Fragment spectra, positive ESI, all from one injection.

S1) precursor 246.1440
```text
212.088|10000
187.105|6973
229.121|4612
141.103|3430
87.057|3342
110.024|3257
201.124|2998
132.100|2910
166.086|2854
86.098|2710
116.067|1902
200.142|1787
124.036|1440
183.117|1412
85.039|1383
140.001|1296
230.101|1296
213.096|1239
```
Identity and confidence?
The ion is C10H20N3O4+. This scan alone may not settle the call. Some main peaks are unassigned, so the spectrum may be mixed. Observed at 0.6 min.

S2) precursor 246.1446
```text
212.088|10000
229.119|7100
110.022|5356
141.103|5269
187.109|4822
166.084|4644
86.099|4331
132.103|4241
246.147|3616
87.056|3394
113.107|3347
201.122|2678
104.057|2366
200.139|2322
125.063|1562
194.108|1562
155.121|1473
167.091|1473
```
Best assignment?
The ion is C10H20N3O4+. Observed at 0.6 min.

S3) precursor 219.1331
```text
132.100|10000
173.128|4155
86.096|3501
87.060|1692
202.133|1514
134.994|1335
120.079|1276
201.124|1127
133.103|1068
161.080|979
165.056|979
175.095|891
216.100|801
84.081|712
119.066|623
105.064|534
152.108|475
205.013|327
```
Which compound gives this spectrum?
Losses from the precursor: CH2O2 to 173.128. By mass alone: 86.096 C5H12N+, 84.081 C5H10N+. Possible markers: 86.096 (leucine or isoleucine immonium). Observed at 0.5 min.

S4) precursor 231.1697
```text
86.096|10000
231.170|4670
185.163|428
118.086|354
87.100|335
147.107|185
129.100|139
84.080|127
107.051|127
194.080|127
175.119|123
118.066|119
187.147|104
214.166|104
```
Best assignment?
[M+H]+ of C11H22N2O3; a weak lead is H-Ile-Val-OH, CCC(C)C(N)C(=O)NC(C(=O)O)C(C)C or something close to it. Likely class: Carboxylic acids and derivatives. Observed at 0.7 min.
Possible structures for C11H22N2O3 [M+H]+ (probability): H-Ile-Val-OH, CCC(C)C(N)C(=O)NC(C(=O)O)C(C)C: 51%; Leucylvaline, CC(C)CC(N)C(=O)NC(C(=O)O)C(C)C: 6%; none of these: 43%
Fragment ions: 86.096 C5H12N+ (C6H11NO3 lost); 231.170 precursor

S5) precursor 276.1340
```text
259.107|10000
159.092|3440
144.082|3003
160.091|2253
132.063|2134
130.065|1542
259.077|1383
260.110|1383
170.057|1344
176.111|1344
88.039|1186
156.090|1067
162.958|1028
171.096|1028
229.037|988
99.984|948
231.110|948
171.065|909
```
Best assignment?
[M+H]+ of C14H17N3O3; probably tryptophylalanine, CC(NC(=O)C(N)Cc1c[nH]c2ccccc12)C(=O)O or a near isomer. Observed at 1.1 min.
Possible structures for C14H17N3O3 [M+H]+ (probability): tryptophylalanine, CC(NC(=O)C(N)Cc1c[nH]c2ccccc12)C(=O)O: 70%; CN(CC(=O)O)C(=O)C(N)Cc1c[nH]c2ccccc12: 3%; none of these: 27%
Fragment ions: 88.039 C3H6NO2+ (C11H12N2O lost); 130.065 C9H8N+ (C5H10N2O3 lost); 159.092 C10H11N2+ (C4H7NO3 lost); 259.107 C14H15N2O3+ (NH3 lost)

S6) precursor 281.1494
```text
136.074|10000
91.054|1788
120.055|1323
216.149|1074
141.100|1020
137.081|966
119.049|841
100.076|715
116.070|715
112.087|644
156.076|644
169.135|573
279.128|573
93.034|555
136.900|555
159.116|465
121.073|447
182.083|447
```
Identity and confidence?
Likely formula C14H20N2O4 ([M+H]+, ion C14H21N2O4+). Observed at 0.7 min.

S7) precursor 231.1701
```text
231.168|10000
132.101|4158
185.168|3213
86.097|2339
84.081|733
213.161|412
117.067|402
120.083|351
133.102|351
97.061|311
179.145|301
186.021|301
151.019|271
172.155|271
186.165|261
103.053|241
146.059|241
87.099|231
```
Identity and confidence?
Likely formula C11H22N2O3 ([M+H]+, ion C11H23N2O3+). Likely class: Carboxylic acids and derivatives. This scan alone may not settle the call. Observed at 0.9 min.
Possible structures for C11H22N2O3 [M+H]+ (probability): Valylleucine, CC(C)CC(NC(=O)C(N)C(C)C)C(=O)O: 23%; ValylIsoleucine, CCC(C)C(NC(=O)C(N)C(C)C)C(=O)O: 10%; Leucylvaline, CC(C)CC(N)C(=O)NC(C(=O)O)C(C)C: 4%; none of these: 63%
Fragment ions: 84.081 C5H10N+ (C6H13NO3 lost); 86.097 C5H12N+ (C6H11NO3 lost); 103.053 C8H7+ (C3H16N2O3 lost); 132.101 C6H14NO2+ (C5H9NO lost); 231.168 precursor

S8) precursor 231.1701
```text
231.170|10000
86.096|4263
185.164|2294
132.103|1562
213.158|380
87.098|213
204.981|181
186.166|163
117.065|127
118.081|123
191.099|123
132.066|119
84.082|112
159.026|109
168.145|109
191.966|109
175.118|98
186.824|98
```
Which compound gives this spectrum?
Likely formula C11H22N2O3 ([M+H]+, ion C11H23N2O3+). Likely class: Carboxylic acids and derivatives. This scan alone may not settle the call. Observed at 0.9 min.
Possible structures for C11H22N2O3 [M+H]+ (probability): Valylleucine, CC(C)CC(NC(=O)C(N)C(C)C)C(=O)O: 23%; ValylIsoleucine, CCC(C)C(NC(=O)C(N)C(C)C)C(=O)O: 10%; Leucylvaline, CC(C)CC(N)C(=O)NC(C(=O)O)C(C)C: 4%; none of these: 63%
Fragment ions: 86.096 C5H12N+ (C6H11NO3 lost); 185.164 C10H21N2O+ (CH2O2 lost); 231.170 precursor

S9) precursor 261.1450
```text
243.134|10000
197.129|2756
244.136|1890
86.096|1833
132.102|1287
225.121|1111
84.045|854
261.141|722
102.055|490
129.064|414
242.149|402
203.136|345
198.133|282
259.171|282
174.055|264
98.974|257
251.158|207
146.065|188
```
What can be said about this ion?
Likely formula C11H20N2O5 ([M+H]+, ion C11H21N2O5+). Likely class: Carboxylic acids and derivatives. This scan alone may not settle the call. Observed at 0.7 min.
Possible structures for C11H20N2O5 [M+H]+ (probability): Glu-Leu, CC(C)CC(NC(=O)C(N)CCC(=O)O)C(=O)O: 11%; glutamylisoleucine, CCC(C)C(NC(=O)C(N)CCC(=O)O)C(=O)O: 7%; gamma-Glu-Ile, CCC(C)C(NC(=O)CCC(N)C(=O)O)C(=O)O: 3%; none of these: 79%
Fragment ions: 84.045 C4H6NO+ (C7H15NO4 lost); 86.096 C5H12N+ (C6H9NO5 lost); 102.055 C4H8NO2+ (C7H13NO3 lost); 132.102 C6H14NO2+ (C5H7NO3 lost); 243.134 C11H19N2O4+ (H2O lost); 261.141 precursor

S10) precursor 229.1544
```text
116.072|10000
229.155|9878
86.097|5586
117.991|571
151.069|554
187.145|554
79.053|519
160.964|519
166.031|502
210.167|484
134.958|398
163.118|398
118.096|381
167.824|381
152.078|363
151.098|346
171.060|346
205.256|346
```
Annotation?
Best ion formula, uncertain: C11H21N2O3+. Possibly formed in the source. Observed at 1.0 min.

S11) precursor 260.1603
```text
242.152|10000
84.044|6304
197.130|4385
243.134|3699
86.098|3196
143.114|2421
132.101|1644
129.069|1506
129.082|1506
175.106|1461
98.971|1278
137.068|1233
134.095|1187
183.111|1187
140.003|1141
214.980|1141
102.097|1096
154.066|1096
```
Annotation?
Likely formula C11H21N3O4 ([M+H]+, ion C11H22N3O4+). Observed at 0.6 min.

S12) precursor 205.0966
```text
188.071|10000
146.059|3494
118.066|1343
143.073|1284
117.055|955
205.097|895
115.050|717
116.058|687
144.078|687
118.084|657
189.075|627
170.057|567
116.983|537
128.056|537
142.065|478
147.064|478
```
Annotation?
The ion is C11H13N2O2+. This scan alone may not settle the call. Observed at 0.9 min.

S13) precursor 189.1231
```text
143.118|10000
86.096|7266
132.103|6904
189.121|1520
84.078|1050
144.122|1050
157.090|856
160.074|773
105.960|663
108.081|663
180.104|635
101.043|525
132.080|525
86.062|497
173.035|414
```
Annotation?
[M+H]+ of C8H16N2O3; probably Gly-Leu, CC(C)CC(NC(=O)CN)C(=O)O or a near isomer. Likely class: Carboxylic acids and derivatives. This scan alone may not settle the call. Observed at 0.6 min.
Possible structures for C8H16N2O3 [M+H]+ (probability): Gly-Leu, CC(C)CC(NC(=O)CN)C(=O)O: 76%; Gly-Ile, CCC(C)C(NC(=O)CN)C(=O)O: 3%; none of these: 21%
Fragment ions: 86.096 C5H12N+ (C3H5NO3 lost); 108.081 C7H10N+ (CH7NO3 lost); 143.118 C7H15N2O+ (CH2O2 lost); 189.121 precursor

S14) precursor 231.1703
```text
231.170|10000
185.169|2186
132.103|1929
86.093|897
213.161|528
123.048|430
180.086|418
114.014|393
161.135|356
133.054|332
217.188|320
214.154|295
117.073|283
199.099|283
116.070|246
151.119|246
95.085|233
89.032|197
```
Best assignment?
The ion is C11H23N2O3+. This scan alone may not settle the call. Observed at 1.1 min.

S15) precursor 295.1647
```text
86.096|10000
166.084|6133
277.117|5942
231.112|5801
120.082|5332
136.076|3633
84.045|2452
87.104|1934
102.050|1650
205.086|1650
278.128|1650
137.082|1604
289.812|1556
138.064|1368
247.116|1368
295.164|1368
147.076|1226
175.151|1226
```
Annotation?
Likely formula C15H22N2O4 ([M+H]+, ion C15H23N2O4+). Observed at 1.0 min.

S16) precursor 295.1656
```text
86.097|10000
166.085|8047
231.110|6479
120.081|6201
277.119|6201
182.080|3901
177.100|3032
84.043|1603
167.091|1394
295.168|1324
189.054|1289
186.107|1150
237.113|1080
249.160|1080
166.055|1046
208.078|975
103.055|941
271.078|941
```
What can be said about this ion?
[M+H]+ of C15H22N2O4; a weak lead is H-Leu-Tyr-OH, CC(C)CC(N)C(=O)NC(Cc1ccc(O)cc1)C(=O)O or something close to it. Likely class: Carboxylic acids and derivatives. Observed at 1.0 min.
Possible structures for C15H22N2O4 [M+H]+ (probability): H-Leu-Tyr-OH, CC(C)CC(N)C(=O)NC(Cc1ccc(O)cc1)C(=O)O: 15%; Ile-Tyr, CCC(C)C(N)C(=O)NC(Cc1ccc(O)cc1)C(=O)O: 5%; none of these: 80%
Fragment ions: 86.097 C5H12N+; 103.055 C8H7+ (C7H16N2O4 lost); 120.081 C8H10N+ (C7H13NO4 lost); 166.085 C9H12NO2+ (C6H11NO2 lost); 182.080 C9H12NO3+ (C6H11NO lost); 237.113 C13H17O4+ (C2H6N2 lost); 249.160 C14H21N2O2+ (CH2O2 lost)

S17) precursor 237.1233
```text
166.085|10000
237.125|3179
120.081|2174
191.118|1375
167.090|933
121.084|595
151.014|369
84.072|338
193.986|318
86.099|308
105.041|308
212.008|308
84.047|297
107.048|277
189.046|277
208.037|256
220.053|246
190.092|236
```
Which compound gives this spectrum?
The ion is C12H17N2O3+. This scan alone may not settle the call. Observed at 0.9 min.

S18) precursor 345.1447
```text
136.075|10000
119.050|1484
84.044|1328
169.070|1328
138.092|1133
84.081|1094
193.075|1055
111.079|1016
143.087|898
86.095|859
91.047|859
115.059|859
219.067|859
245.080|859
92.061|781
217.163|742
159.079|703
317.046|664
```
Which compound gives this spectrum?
Likely formula C18H20N2O5 ([M+H]+, ion C18H21N2O5+). Observed at 0.9 min.
Possible structures for C18H20N2O5 [M+H]+ (probability): Tyr-Tyr, NC(Cc1ccc(O)cc1)C(=O)NC(Cc1ccc(O)cc1)C(=O)O: 44%; none of these: 56%
Fragment ions: 84.044 C4H6NO+; 84.081 C5H10N+; 86.095 C5H12N+; 111.079 C7H11O+; 136.075 C8H10NO+; 193.075 C13H9N2+ (C5H12O5 lost); 245.080 C14H13O4+ (C4H8N2O lost)

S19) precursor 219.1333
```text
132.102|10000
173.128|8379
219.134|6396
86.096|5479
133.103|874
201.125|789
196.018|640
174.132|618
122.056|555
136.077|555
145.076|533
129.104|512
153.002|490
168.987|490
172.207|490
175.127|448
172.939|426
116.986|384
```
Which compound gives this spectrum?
[M+H]+ of C9H18N2O4; a weak lead is Serylleucine, CC(C)CC(NC(=O)C(N)CO)C(=O)O or something close to it. Likely class: Carboxylic acids and derivatives. This scan alone may not settle the call. Observed at 0.5 min.
Possible structures for C9H18N2O4 [M+H]+ (probability): Serylleucine, CC(C)CC(NC(=O)C(N)CO)C(=O)O: 33%; CC(C)CC(NC(=O)C(O)CN)C(=O)O: 6%; none of these: 61%
Fragment ions: 86.096 C5H12N+ (C4H7NO4 lost); 132.102 C6H14NO2+ (C3H5NO2 lost); 173.128 C8H17N2O2+ (CH2O2 lost); 219.134 precursor

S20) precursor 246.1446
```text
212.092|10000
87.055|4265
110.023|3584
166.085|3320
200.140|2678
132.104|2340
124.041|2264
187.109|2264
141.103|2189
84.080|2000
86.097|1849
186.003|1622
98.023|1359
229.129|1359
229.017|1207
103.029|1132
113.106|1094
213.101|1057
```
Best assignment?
The ion is C10H20N3O4+. This scan alone may not settle the call. Observed at 0.6 min.

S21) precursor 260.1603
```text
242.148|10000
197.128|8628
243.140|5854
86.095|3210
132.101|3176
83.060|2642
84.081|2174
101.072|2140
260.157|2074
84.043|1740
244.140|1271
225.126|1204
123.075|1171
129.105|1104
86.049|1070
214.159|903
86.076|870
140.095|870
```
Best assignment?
Likely formula C11H21N3O4 ([M+H]+, ion C11H22N3O4+). This scan alone may not settle the call. Observed at 0.6 min.
Possible structures for C11H21N3O4 [M+H]+ (probability): CC(C)CC(NC(=O)CCC(N)C(N)=O)C(=O)O (in silico): 9%; Gln-Leu, CC(C)CC(NC(=O)C(N)CCC(N)=O)C(=O)O: 4%; Leucyl-Gamma-glutamate, CC(C)CC(N)C(=O)NC(=O)CCC(N)C(=O)O: 3%; none of these: 84%
Fragment ions: 83.060 C4H7N2+ (C7H15NO4 lost); 84.081 C5H10N+ (C6H12N2O4 lost); 86.095 C5H12N+ (C6H10N2O4 lost); 132.101 C6H14NO2+ (C5H8N2O2 lost); 197.128 C10H17N2O2+ (CH5NO2 lost); 242.148 C11H20N3O3+ (H2O lost); 260.157 precursor

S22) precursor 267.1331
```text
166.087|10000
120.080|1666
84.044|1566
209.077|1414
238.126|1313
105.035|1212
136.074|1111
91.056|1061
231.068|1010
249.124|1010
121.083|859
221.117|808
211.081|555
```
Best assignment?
Likely formula C13H18N2O4 ([M+H]+, ion C13H19N2O4+). Observed at 0.9 min.
Possible structures for C13H18N2O4 [M+H]+ (probability): H-Thr-Phe-OH, CC(O)C(N)C(=O)NC(Cc1ccccc1)C(=O)O: 31%; none of these: 69%
Fragment ions: 84.044 C4H6NO+ (C9H13NO3 lost); 120.080 C8H10N+ (C5H9NO4 lost); 166.087 C9H12NO2+ (C4H7NO2 lost); 249.124 C13H17N2O3+ (H2O lost)

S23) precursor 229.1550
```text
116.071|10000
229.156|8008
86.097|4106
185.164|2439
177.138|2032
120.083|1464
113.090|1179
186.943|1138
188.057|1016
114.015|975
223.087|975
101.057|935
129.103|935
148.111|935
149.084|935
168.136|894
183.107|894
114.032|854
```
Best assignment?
Tentative formulas, best first: C11H21N2O3+ (54% of fragment height). By mass alone: 129.103 C6H13N2O+, 116.071 C5H10NO2+, 86.097 C5H12N+. Possible markers: 86.097 (leucine or isoleucine immonium). Observed at 0.8 min.

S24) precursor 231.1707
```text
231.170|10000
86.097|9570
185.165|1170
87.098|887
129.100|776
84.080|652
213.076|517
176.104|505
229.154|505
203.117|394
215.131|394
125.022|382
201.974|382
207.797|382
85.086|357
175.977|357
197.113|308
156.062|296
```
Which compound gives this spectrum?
Likely formula C11H22N2O3 ([M+H]+, ion C11H23N2O3+). Likely class: Carboxylic acids and derivatives. This scan alone may not settle the call. Observed at 0.8 min.
Possible structures for C11H22N2O3 [M+H]+ (probability): CCCCNCC(=O)NC(C(=O)O)C(C)C: 30%; Leucylvaline, CC(C)CC(N)C(=O)NC(C(=O)O)C(C)C: 11%; H-Ile-Val-OH, CCC(C)C(N)C(=O)NC(C(=O)O)C(C)C: 6%; Valylleucine, CC(C)CC(NC(=O)C(N)C(C)C)C(=O)O: 4%; none of these: 49%
Fragment ions: 84.080 C5H10N+ (C6H13NO3 lost); 86.097 C5H12N+ (C6H11NO3 lost); 185.165 C10H21N2O+ (CH2O2 lost); 231.170 precursor

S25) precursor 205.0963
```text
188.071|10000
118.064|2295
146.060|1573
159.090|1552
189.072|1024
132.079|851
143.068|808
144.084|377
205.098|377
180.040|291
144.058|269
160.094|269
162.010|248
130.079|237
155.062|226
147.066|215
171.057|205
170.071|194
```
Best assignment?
[M+H]+ of C11H12N2O2, probably Tryptophan, NC(Cc1c[nH]c2ccccc12)C(=O)O. This scan alone may not settle the call. Observed at 0.9 min.
Possible structures for C11H12N2O2 [M+H]+ (probability): Tryptophan, NC(Cc1c[nH]c2ccccc12)C(=O)O: 85%; none of these: 15%
Fragment ions: 118.064 C8H8N+ (piece *c1c[nH]c2ccccc12); 146.060 C9H8NO+ (C2H5NO lost); 188.071 C11H10NO2+ (NH3 lost); 205.098 precursor

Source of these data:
Organism: Homo sapiens
Acquired on: maXis
Study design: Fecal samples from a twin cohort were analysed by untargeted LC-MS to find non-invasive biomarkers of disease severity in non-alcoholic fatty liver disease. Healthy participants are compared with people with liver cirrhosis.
Sample: material: feces; method: reverse phase C18, ESI positive, maXis II; extract: methanol-water (1:1); clinical group: healthy
Dataset: twin study
